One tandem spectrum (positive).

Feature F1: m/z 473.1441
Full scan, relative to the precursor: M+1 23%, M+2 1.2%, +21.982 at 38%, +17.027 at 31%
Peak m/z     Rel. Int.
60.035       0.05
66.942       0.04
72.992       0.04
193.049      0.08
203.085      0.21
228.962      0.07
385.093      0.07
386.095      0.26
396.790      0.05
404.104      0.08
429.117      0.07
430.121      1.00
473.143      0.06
Ion formula probably C24H25O10+. This scan alone may not settle the call. Some main peaks are unassigned, so the spectrum may be mixed. RT = 105 s CE 23.

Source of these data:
Sample origin: Homo sapiens
MS platform: Thermo Orbitrap Exploris 240
Preparation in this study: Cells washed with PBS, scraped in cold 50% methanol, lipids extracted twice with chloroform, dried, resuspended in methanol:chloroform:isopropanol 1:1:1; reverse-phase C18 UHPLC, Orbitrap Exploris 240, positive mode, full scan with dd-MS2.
Sample metadata: strain: HFF-hTERT fibroblasts; time: 72 hours post infection; material: cultured fibroblast cells; treatment: mock infection; sample source: Primary human fibroblast cells (HFF)
Study: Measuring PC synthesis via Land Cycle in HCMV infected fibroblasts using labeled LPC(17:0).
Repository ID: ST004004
